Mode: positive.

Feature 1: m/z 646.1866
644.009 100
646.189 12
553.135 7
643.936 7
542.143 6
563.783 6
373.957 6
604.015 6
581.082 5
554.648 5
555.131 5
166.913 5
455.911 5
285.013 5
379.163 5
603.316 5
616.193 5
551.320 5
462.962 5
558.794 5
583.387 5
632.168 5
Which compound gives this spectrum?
Tentative composition C36H33KNO8+. Another ion of the same compound would help confirm this. Much of the strong signal is not assigned to this ion. Observed at 8.2 min.

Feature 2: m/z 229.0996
181.096 100 C9H13N2O2+
182.100 12
125.069 11 C6H9N2O+
229.098 7 precursor
203.058 4
115.963 3
145.936 3
166.106 3
194.903 3
186.957 3
128.980 3
177.022 3
140.095 2
153.098 2
163.942 2
90.906 2
126.071 2
154.106 2
187.111 2
183.109 2
109.098 2
162.969 2
What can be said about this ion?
Ion C10H17N2O2S+, likely [M+H]+ of C10H16N2O2S; structure open. A better scan would help confirm this. Confidence 0.92. Observed at 2.6 min.
Candidates for C10H16N2O2S [M+H]+, with the chance of each: cyclo(methionylpropyl), CSCCC1NC(=O)C2CCCN2C1=O (31%) | none of these (69%)

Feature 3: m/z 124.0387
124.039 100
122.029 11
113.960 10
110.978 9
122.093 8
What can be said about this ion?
Tentative composition C6H6NO2+. A better scan would help confirm this. Observed at 0.3 min.

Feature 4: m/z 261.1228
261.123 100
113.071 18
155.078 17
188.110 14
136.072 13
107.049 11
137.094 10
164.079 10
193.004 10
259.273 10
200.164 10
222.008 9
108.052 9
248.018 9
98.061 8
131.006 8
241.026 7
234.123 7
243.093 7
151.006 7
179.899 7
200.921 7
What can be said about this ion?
[M+H]+ of C14H16N2O3; a weak lead is cyclo(tyrosyl-prolyl), O=C1NC(Cc2ccc(O)cc2)C(=O)N2CCCC12 or something close to it. Observed at 1.8 min.

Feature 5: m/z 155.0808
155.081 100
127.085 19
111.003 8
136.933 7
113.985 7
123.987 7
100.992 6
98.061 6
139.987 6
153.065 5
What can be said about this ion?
Ion formula C7H11N2O2+; adduct and structure open. A better scan would help confirm this. Observed at 0.5 min.

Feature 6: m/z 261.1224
261.124 100 precursor
136.074 30 C8H10NO+
219.109 14
154.074 12
107.048 11 C7H7O+
155.083 11 C12H11+
98.058 8 C5H8NO+
233.126 8 C13H17N2O2+
188.106 6 C12H14NO+
113.072 5 C5H9N2O+
119.048 5 C8H7O+
153.063 5
233.168 5
158.035 4
180.926 4
108.055 4
156.081 4 C11H10N+
197.138 4
237.120 4
96.044 4 C5H6NO+
234.130 4
126.036 4
What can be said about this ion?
[M+H]+ of C14H16N2O3; probably cyclo(tyrosyl-prolyl), O=C1NC(Cc2ccc(O)cc2)C(=O)N2CCCC12 or a near isomer. Confidence 0.79. Observed at 1.9 min.
Candidates for C14H16N2O3 [M+H]+, with the chance of each: cyclo(tyrosyl-prolyl), O=C1NC(Cc2ccc(O)cc2)C(=O)N2CCCC12 (34%) | none of these (66%)

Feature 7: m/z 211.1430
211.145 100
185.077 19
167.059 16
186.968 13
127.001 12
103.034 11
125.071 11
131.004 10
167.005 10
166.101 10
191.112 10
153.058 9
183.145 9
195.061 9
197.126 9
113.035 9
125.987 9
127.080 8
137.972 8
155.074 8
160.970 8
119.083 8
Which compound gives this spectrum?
Tentative composition C11H19N2O2+. A better scan would help confirm this. Observed at 3.1 min.

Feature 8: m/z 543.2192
283.102 100
299.072 21
345.075 18
198.131 16
442.455 15
317.082 15
300.082 15 C14H15NNaO5+
346.077 15 C17H13N3NaO4+
349.031 14
284.102 14
352.045 13
171.904 13
327.186 13
175.024 12
257.098 12
230.951 12
229.041 12
511.382 12
347.052 11
364.077 11
464.753 11
421.922 10
What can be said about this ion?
Ion formula C28H32N4NaO6+; adduct and structure open. A better scan would help confirm this. Confidence 0.95. Observed at 2.0 min.

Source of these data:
Source given for the study: mixed oral bacterial isolates
Acquired on: maXis
Run details: material: biofilm extract
Project: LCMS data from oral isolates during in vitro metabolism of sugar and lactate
